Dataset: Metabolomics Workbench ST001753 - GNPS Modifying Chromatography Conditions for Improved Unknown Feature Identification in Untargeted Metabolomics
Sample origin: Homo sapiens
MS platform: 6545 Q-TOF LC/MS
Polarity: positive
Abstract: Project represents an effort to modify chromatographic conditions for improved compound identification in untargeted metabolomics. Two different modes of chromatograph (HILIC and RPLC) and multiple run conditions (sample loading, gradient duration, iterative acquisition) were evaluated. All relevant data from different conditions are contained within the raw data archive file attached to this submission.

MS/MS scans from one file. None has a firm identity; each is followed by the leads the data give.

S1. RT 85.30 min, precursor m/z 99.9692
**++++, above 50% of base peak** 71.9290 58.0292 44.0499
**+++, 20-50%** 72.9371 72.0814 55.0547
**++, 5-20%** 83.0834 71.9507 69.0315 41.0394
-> No formula scored well. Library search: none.

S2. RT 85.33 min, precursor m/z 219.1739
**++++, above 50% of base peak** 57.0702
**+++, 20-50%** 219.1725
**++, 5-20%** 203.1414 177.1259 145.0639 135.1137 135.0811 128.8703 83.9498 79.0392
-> Ion formula probably C15H23O+.
Assigned peaks: 219.1725 = precursor | 203.1414 = C14H19O+ (loss of CH4) | 177.1259 = C12H17O+ (loss of C3H6) | 57.0702 = C4H9+

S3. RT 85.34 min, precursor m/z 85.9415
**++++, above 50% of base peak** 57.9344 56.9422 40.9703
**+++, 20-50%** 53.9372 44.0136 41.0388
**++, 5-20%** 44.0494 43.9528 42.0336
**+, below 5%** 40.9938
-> Reads as inorganic or metal-containing ion.

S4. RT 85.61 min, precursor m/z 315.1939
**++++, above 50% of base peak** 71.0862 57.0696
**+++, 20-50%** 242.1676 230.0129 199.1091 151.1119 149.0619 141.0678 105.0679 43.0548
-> Small ions: 151.1119 C10H15O+, 71.0862 C5H11+, 57.0696 C4H9+, 43.0548 C3H7+. Ranked ion formulas (unconfirmed): C20H27O3+, score 0.20. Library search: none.

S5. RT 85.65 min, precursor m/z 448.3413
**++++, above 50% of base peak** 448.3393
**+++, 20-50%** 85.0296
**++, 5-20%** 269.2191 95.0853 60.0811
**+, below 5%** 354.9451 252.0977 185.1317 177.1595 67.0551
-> Ion formula C27H46NO4+; adduct and structure open.

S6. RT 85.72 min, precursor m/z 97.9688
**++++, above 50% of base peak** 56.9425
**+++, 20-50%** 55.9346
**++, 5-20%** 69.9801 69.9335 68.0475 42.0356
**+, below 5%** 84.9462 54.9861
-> Reads as inorganic or metal-containing ion.

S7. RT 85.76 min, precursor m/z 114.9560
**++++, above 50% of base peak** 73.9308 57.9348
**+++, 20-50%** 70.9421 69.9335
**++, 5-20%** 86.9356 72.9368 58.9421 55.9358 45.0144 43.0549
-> Reads as inorganic or metal-containing ion.

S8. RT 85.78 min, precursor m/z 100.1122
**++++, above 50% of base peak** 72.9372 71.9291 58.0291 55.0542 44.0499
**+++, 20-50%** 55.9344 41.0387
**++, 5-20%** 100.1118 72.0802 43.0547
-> C6H14N+; most likely C6H13N as [M+H]+. No structure assigned.

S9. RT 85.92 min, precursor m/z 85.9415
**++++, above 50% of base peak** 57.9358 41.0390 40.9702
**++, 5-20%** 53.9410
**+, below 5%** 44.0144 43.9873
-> Reads as inorganic or metal-containing ion.

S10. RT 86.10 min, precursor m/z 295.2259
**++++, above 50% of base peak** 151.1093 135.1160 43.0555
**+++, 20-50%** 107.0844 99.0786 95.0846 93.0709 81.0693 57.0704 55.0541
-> Ion formula C18H31O3+; adduct and structure open.

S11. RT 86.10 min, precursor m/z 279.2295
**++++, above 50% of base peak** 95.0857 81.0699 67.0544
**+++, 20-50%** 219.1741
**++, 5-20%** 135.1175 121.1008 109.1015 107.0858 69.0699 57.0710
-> Ion formula probably C18H31O2+.
Assigned peaks: 219.1741 = C15H23O+ (loss of C3H8O) | 121.1008 = C9H13+ | 109.1015 = C8H13+ | 107.0858 = C8H11+ | 95.0857 = C7H11+ | 81.0699 = C6H9+ | 69.0699 = C5H9+ | 67.0544 = C5H7+

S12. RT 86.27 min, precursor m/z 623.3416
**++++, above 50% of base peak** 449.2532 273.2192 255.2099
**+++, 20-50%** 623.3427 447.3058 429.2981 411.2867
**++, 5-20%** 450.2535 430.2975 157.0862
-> C33H51O11+; most likely C33H50O11 as [M+H]+. No structure assigned.
Candidates for C33H50O11 [M+H]+, with the chance of each: 0.12 CC1C2C(CC3C4CCC5CC(OC6OC(C(=O)O)C(O)C(O)C6O)CCC5(C)C4CCC32C)OC12CCC(C(=O)O)CO2 (in silico) | 0.88 not listed
Assigned peaks: 623.3427 = precursor | 449.2532 = C25H37O7+ | 429.2981 = C27H41O4+ | 411.2867 = C27H39O3+ | 273.2192 = C19H29O+ | 255.2099 = C19H27+ | 157.0862 = C8H13O3+

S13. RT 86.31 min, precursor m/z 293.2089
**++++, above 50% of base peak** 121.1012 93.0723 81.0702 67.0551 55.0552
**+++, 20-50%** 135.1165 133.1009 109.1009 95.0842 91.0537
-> Small ions: 135.1165 C10H15+, 133.1009 C10H13+, 109.1009 C8H13+, 91.0537 C7H7+, 81.0702 C6H9+. No formula scored well. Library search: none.

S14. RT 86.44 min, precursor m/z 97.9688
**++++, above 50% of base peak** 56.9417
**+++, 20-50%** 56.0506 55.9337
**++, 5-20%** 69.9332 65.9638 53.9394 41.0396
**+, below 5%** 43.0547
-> Reads as inorganic or metal-containing ion.

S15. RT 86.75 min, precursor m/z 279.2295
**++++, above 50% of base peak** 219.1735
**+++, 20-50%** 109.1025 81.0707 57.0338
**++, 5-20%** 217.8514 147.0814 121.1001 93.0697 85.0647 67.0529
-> Small ions: 121.1001 C9H13+, 85.0647 C5H9O+, 57.0338 C3H5O+. No formula scored well. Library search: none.

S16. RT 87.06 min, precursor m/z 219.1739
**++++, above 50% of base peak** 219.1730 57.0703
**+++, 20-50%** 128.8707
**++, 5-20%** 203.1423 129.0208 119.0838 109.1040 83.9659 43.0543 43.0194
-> C15H23O+; most likely C15H22O as [M+H]+. No structure assigned.
Assigned peaks: 219.1730 = precursor | 203.1423 = C14H19O+ (loss of CH4) | 57.0703 = C4H9+ | 43.0543 = C3H7+

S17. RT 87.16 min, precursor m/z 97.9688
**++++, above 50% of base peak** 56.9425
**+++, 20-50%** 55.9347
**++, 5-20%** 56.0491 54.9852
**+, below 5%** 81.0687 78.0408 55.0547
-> Reads as inorganic or metal-containing ion.

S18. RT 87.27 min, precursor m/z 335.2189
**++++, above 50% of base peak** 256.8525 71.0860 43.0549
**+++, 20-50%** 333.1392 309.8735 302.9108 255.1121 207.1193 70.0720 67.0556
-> Small ions: 71.0860 C5H11+, 43.0549 C3H7+. No formula scored well. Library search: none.

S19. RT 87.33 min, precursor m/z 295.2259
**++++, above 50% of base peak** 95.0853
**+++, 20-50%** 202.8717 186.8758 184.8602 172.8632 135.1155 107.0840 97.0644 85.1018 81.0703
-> Ion formula C18H31O3+; adduct and structure open.

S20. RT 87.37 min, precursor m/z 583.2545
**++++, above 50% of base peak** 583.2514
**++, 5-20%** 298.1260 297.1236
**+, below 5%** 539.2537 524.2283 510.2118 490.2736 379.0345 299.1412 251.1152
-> C33H35N4O6+; most likely C33H34N4O6 as [M+H]+. No structure assigned.
Candidates for C33H34N4O6 [M+H]+, with the chance of each: 0.32 C=CC1=C(C)C(=O)NC1=Cc1[nH]c(Cc2[nH]c3c(c2CCC(=O)O)C(C)C2=C(C=C)C(=O)NC2=C3)c(CCC(=O)O)c1C | 0.05 COc1cn2c(c(Cc3c4n(cc(OC)c3=O)-c3c(ccnc3CC(C)C)C4O)c1=O)C(=O)c1ccnc(CC(C)C)c1-2 (in silico) | 0.63 not listed
Assigned peaks: 583.2514 = precursor | 524.2283 = C32H32N2O5+• | 510.2118 = C31H30N2O5+• | 299.1412 = C22H19O+ | 297.1236 = C17H17N2O3+ | 251.1152 = C13H17NO4+•

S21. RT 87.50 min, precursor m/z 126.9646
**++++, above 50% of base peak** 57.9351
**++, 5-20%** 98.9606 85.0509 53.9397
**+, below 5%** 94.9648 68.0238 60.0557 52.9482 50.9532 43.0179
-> Reads as inorganic or metal-containing ion.

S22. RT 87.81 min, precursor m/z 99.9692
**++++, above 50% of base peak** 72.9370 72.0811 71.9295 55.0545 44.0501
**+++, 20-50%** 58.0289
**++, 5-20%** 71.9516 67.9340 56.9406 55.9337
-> No formula scored well. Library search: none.

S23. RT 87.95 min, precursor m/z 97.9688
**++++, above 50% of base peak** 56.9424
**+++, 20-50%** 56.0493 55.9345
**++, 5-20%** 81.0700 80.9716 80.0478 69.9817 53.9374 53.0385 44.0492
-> Reads as inorganic or metal-containing ion.

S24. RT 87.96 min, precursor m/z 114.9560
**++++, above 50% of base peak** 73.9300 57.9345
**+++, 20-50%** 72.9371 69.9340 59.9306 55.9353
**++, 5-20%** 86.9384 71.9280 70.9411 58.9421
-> Reads as inorganic or metal-containing ion.

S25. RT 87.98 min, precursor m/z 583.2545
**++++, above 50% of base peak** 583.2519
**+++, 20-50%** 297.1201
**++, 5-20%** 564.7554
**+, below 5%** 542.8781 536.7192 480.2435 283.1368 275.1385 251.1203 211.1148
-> Ion formula probably C33H35N4O6+. A better scan would help confirm this.
Assigned peaks: 583.2519 = precursor | 275.1385 = C15H19N2O3+

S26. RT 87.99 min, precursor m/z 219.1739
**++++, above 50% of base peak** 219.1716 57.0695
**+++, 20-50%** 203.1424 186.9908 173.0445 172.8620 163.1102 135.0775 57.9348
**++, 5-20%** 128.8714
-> Precursor loses C4H8 to 163.1102. Small ions: 57.0695 C4H9+. No formula scored well. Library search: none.

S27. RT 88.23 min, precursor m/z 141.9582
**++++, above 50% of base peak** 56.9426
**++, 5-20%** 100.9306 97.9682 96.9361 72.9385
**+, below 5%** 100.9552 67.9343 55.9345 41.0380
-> Reads as inorganic or metal-containing ion.

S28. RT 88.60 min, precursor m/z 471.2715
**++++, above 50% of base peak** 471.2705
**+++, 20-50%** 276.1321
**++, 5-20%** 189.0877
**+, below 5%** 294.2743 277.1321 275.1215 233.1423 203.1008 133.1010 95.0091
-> Ion formula probably C26H40NaO6+.
Assigned peaks: 471.2705 = precursor | 276.1321 = C14H21NaO4+• | 189.0877 = C10H14NaO2+ | 133.1010 = C10H13+ | 95.0091 = C3H4NaO2+

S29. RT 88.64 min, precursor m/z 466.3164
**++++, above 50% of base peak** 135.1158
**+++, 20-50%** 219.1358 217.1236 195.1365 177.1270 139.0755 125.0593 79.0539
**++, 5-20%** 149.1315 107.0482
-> C26H44NO6+; most likely C26H40O6 as [M+NH4]+. No structure assigned.
Assigned peaks: 195.1365 = C12H19O2+ | 177.1270 = C12H17O+ | 149.1315 = C11H17+ | 139.0755 = C8H11O2+ | 135.1158 = C10H15+ | 125.0593 = C7H9O2+ | 107.0482 = C7H7O+ | 79.0539 = C6H7+

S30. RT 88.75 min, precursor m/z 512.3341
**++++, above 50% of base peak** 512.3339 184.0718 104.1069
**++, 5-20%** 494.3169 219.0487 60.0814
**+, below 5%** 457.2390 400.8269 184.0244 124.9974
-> Tentatively the lipid LPC 16:0;O (C24H50NO8P, [M+H]+).
Assigned peaks: 512.3339 = precursor | 184.0718 = C5H15NO4P+ | 104.1069 = C5H14NO+ | 60.0814 = C3H10N+

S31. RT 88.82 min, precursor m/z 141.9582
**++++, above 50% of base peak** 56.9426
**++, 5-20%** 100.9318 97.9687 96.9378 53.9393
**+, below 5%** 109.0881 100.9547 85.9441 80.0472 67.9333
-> Reads as inorganic or metal-containing ion.

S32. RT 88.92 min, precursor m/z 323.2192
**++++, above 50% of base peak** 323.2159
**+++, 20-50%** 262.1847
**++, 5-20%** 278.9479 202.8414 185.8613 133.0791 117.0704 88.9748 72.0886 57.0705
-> Small ions: 117.0704 C9H9+, 57.0705 C4H9+. No formula scored well. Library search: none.

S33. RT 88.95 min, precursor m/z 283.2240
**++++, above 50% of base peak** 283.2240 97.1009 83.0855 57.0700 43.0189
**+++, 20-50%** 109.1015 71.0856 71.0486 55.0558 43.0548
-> Small ions: 83.0855 C6H11+, 71.0856 C5H11+, 57.0700 C4H9+, 43.0548 C3H7+. No formula scored well. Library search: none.

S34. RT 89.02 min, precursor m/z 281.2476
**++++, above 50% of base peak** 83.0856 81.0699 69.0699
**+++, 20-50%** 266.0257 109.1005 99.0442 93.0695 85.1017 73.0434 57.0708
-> Small ions: 109.1005 C8H13+, 99.0442 C5H7O2+, 93.0695 C7H9+, 85.1017 C6H13+, 83.0856 C6H11+, 81.0699 C6H9+, 69.0699 C5H9+. No formula scored well. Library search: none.
